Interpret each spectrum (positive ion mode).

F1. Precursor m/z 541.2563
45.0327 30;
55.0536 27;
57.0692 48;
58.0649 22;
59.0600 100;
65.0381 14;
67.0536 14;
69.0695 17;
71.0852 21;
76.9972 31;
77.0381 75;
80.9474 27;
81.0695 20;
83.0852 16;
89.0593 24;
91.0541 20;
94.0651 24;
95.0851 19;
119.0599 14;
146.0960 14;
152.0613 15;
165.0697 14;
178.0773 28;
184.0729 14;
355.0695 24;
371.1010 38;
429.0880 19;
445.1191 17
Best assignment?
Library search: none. No formula scored well. Small ions: 94.0651 C6H8N+, 91.0541 C7H7+, 83.0852 C6H11+, 81.0695 C6H9+, 71.0852 C5H11+, 69.0695 C5H9+, 59.0600 C2H7N2+, 58.0649 C3H8N+. Often a marker: 91.0541 (benzyl or tropylium); isomers are possible. RT = 1198 s

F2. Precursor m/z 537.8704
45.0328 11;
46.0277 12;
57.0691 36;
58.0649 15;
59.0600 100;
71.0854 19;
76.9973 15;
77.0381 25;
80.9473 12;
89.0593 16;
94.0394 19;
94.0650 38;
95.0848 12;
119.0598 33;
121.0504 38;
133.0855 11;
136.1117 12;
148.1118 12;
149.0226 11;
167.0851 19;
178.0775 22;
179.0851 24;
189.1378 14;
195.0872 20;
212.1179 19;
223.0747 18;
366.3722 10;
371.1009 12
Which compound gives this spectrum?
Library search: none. No formula scored well. Small ions: 148.1118 C10H14N+, 136.1117 C9H14N+, 94.0650 C6H8N+, 71.0854 C5H11+, 59.0600 C2H7N2+, 58.0649 C3H8N+. RT = 1200 s

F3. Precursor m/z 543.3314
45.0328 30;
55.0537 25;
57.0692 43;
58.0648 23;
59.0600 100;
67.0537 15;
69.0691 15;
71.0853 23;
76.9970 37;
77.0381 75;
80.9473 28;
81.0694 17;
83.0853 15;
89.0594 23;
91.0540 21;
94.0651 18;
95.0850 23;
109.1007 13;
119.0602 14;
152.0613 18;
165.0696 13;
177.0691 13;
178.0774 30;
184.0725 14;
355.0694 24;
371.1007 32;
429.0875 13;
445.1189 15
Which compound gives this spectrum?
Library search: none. No formula scored well. Small ions: 119.0602 C7H7N2+, 94.0651 C6H8N+, 91.0540 C7H7+, 89.0594 C4H9O2+, 83.0853 C6H11+, 71.0853 C5H11+, 59.0600 C2H7N2+, 58.0648 C3H8N+. Often a marker: 91.0540 (benzyl or tropylium), 89.0594 (polyethylene glycol unit); isomers are possible. RT = 1202 s

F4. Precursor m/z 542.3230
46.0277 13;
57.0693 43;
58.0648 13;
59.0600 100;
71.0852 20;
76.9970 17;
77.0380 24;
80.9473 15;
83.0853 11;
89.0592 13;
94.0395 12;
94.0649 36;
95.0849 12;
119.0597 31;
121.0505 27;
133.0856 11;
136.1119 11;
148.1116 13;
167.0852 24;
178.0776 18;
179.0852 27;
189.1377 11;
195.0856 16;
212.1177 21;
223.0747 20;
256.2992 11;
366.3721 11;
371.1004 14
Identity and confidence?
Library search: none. No formula scored well. Small ions: 136.1119 C9H14N+, 133.0856 C6H13O3+, 94.0649 C6H8N+, 83.0853 C6H11+, 71.0852 C5H11+, 59.0600 C2H7N2+, 58.0648 C3H8N+. RT = 1198 s

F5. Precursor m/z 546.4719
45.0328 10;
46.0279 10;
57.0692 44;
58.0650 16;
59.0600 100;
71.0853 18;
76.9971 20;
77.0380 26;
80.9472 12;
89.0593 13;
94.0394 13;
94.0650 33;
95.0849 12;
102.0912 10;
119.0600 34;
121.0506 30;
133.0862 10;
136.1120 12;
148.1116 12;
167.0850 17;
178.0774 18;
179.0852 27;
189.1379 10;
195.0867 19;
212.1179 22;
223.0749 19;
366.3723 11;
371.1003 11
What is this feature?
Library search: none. No formula scored well. Small ions: 136.1120 C9H14N+, 133.0862 C6H13O3+, 119.0600 C7H7N2+, 102.0912 C5H12NO+, 94.0650 C6H8N+, 89.0593 C4H9O2+, 71.0853 C5H11+, 59.0600 C2H7N2+, 58.0650 C3H8N+. RT = 1204 s

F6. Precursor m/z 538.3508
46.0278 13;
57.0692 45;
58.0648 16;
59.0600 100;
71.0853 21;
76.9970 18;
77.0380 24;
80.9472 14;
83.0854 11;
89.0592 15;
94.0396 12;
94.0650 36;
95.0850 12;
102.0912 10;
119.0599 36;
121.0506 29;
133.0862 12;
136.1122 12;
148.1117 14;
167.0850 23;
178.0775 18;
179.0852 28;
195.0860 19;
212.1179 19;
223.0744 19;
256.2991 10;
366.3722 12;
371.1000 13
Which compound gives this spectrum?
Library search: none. No formula scored well. Small ions: 136.1122 C9H14N+, 133.0862 C6H13O3+, 102.0912 C5H12NO+, 94.0650 C6H8N+, 94.0396 C4H4N3+, 83.0854 C6H11+, 71.0853 C5H11+, 59.0600 C2H7N2+, 58.0648 C3H8N+. RT = 1199 s

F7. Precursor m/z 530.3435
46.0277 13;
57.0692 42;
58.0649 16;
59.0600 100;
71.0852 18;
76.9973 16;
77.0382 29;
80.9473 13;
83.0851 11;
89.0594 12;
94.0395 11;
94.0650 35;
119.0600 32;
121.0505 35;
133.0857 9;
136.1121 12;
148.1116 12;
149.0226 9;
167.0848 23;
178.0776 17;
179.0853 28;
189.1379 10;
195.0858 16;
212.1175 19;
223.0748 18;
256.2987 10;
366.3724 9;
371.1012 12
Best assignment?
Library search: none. No formula scored well. Small ions: 136.1121 C9H14N+, 133.0857 C6H13O3+, 94.0650 C6H8N+, 89.0594 C4H9O2+, 77.0382 C6H5+, 71.0852 C5H11+, 59.0600 C2H7N2+, 58.0649 C3H8N+. RT = 1197 s

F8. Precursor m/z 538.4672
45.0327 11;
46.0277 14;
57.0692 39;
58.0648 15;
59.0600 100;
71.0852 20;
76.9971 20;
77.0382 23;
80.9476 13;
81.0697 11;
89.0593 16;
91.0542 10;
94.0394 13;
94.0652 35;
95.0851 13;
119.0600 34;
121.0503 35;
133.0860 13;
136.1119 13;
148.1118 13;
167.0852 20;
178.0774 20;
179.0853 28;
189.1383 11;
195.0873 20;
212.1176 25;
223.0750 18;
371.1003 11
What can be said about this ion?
Tentative composition C29H64NO7+. The call may need more than this one scan. RT = 1205 s

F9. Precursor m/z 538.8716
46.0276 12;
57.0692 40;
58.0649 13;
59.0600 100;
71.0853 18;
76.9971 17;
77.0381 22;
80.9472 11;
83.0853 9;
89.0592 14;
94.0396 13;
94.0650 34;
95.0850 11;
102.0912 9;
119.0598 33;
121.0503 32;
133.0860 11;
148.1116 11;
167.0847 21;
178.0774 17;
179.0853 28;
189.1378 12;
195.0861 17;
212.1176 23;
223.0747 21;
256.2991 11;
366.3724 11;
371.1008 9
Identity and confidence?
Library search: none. No formula scored well. Small ions: 133.0860 C6H13O3+, 102.0912 C5H12NO+, 94.0650 C6H8N+, 94.0396 C4H4N3+, 83.0853 C6H11+, 71.0853 C5H11+, 59.0600 C2H7N2+, 58.0649 C3H8N+. RT = 1202 s

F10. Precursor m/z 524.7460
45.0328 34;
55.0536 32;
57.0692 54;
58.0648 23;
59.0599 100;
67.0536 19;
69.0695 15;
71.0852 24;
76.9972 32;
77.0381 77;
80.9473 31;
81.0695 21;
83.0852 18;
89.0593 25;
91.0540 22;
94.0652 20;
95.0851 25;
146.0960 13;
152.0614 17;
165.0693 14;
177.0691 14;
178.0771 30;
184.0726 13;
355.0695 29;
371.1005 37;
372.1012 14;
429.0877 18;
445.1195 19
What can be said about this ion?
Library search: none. No formula scored well. Small ions: 94.0652 C6H8N+, 91.0540 C7H7+, 83.0852 C6H11+, 81.0695 C6H9+, 71.0852 C5H11+, 69.0695 C5H9+, 59.0599 C2H7N2+, 58.0648 C3H8N+. Often a marker: 91.0540 (benzyl or tropylium); isomers are possible. RT = 1198 s

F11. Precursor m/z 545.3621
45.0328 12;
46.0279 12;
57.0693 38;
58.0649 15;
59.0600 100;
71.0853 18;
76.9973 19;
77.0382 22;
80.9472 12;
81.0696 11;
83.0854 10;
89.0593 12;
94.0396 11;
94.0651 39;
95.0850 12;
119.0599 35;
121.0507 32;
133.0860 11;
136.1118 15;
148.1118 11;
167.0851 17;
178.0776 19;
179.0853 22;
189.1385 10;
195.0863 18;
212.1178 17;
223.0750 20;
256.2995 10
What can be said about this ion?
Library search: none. No formula scored well. Small ions: 148.1118 C10H14N+, 136.1118 C9H14N+, 133.0860 C6H13O3+, 94.0651 C6H8N+, 94.0396 C4H4N3+, 89.0593 C4H9O2+, 83.0854 C6H11+, 81.0696 C6H9+, 71.0853 C5H11+, 59.0600 C2H7N2+, 58.0649 C3H8N+. RT = 1206 s

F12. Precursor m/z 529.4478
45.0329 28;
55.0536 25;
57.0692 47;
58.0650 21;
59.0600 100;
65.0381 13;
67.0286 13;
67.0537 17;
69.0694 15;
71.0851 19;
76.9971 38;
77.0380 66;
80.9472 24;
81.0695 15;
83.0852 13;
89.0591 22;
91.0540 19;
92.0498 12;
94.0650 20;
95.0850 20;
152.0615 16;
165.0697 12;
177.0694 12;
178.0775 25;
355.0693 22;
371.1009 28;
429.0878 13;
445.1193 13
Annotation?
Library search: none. No formula scored well. Small ions: 94.0650 C6H8N+, 92.0498 C6H6N+, 91.0540 C7H7+, 83.0852 C6H11+, 81.0695 C6H9+, 71.0851 C5H11+, 59.0600 C2H7N2+, 58.0650 C3H8N+. Often a marker: 91.0540 (benzyl or tropylium); isomers are possible. RT = 1204 s

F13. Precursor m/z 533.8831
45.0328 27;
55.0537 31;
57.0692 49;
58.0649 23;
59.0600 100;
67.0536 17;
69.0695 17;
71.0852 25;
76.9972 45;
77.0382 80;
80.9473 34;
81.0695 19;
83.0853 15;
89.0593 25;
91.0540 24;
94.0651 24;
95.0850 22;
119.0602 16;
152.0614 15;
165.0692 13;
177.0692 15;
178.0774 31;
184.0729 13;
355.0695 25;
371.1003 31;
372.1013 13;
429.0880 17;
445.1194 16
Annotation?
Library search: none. No formula scored well. Small ions: 119.0602 C7H7N2+, 94.0651 C6H8N+, 91.0540 C7H7+, 83.0853 C6H11+, 81.0695 C6H9+, 77.0382 C6H5+, 71.0852 C5H11+, 69.0695 C5H9+, 59.0600 C2H7N2+, 58.0649 C3H8N+. Often a marker: 91.0540 (benzyl or tropylium); isomers are possible. RT = 1203 s

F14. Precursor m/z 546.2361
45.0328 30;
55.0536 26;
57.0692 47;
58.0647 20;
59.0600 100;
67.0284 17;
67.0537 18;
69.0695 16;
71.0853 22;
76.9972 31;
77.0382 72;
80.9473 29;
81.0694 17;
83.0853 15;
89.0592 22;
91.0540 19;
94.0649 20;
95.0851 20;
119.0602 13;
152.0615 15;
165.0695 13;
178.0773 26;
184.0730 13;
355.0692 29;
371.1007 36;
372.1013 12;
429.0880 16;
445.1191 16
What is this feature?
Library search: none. No formula scored well. Small ions: 119.0602 C7H7N2+, 94.0649 C6H8N+, 91.0540 C7H7+, 83.0853 C6H11+, 77.0382 C6H5+, 71.0853 C5H11+, 69.0695 C5H9+, 59.0600 C2H7N2+, 58.0647 C3H8N+. Often a marker: 91.0540 (benzyl or tropylium); isomers are possible. RT = 1197 s

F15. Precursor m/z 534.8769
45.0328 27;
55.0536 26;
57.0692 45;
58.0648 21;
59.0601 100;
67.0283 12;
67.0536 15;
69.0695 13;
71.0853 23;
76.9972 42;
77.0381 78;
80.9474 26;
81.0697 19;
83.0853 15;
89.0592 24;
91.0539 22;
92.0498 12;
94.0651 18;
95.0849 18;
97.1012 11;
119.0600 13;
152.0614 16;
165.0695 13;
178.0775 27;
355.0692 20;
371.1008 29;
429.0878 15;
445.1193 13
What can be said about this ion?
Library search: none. No formula scored well. Small ions: 97.1012 C7H13+, 94.0651 C6H8N+, 92.0498 C6H6N+, 91.0539 C7H7+, 83.0853 C6H11+, 81.0697 C6H9+, 71.0853 C5H11+, 59.0601 C2H7N2+, 58.0648 C3H8N+. Often a marker: 91.0539 (benzyl or tropylium); isomers are possible. RT = 1205 s

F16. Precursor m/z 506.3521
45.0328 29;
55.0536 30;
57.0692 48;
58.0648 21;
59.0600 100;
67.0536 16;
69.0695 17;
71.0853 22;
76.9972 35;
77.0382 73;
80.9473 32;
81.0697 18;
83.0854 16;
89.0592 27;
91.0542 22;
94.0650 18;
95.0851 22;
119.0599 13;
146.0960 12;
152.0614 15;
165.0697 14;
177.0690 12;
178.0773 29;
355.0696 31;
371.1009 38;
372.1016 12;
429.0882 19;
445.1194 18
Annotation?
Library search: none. No formula scored well. Small ions: 94.0650 C6H8N+, 91.0542 C7H7+, 83.0854 C6H11+, 81.0697 C6H9+, 77.0382 C6H5+, 71.0853 C5H11+, 69.0695 C5H9+, 59.0600 C2H7N2+, 58.0648 C3H8N+. Often a marker: 91.0542 (benzyl or tropylium); isomers are possible. RT = 1199 s

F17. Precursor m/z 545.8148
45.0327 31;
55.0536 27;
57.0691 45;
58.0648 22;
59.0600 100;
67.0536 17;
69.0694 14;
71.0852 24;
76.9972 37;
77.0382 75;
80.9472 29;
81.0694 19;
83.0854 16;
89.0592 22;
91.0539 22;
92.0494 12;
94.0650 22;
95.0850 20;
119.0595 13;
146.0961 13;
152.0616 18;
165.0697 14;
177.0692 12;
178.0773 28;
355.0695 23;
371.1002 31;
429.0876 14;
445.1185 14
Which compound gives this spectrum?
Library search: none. No formula scored well. Small ions: 146.0961 C10H12N+, 94.0650 C6H8N+, 92.0494 C6H6N+, 91.0539 C7H7+, 83.0854 C6H11+, 77.0382 C6H5+, 71.0852 C5H11+, 59.0600 C2H7N2+, 58.0648 C3H8N+. Often a marker: 91.0539 (benzyl or tropylium); isomers are possible. RT = 1201 s

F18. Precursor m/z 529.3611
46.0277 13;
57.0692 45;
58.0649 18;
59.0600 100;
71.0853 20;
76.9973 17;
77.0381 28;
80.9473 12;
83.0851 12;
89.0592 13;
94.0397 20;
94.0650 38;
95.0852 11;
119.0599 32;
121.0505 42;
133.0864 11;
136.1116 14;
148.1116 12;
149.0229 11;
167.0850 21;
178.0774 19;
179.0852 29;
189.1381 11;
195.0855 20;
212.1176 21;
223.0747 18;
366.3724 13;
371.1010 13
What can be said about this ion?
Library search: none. No formula scored well. Small ions: 133.0864 C6H13O3+, 95.0852 C7H11+, 94.0650 C6H8N+, 94.0397 C4H4N3+, 83.0851 C6H11+, 71.0853 C5H11+, 59.0600 C2H7N2+, 58.0649 C3H8N+. RT = 1197 s

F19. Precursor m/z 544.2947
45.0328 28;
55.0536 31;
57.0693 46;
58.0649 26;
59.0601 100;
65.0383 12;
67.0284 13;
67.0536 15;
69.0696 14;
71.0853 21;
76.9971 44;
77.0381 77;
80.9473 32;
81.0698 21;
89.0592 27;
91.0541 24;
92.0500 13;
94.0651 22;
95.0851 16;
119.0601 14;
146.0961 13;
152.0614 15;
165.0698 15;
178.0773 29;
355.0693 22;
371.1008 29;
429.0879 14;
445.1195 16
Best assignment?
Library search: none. No formula scored well. Small ions: 119.0601 C7H7N2+, 94.0651 C6H8N+, 91.0541 C7H7+, 81.0698 C6H9+, 71.0853 C5H11+, 69.0696 C5H9+, 65.0383 C5H5+, 59.0601 C2H7N2+, 58.0649 C3H8N+. Often a marker: 91.0541 (benzyl or tropylium); isomers are possible. RT = 1205 s

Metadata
Source given for the study: Water
Preparation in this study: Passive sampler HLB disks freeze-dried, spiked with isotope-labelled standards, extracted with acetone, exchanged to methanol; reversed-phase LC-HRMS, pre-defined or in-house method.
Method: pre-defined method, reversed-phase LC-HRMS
Material: drinking water passive sampler extract
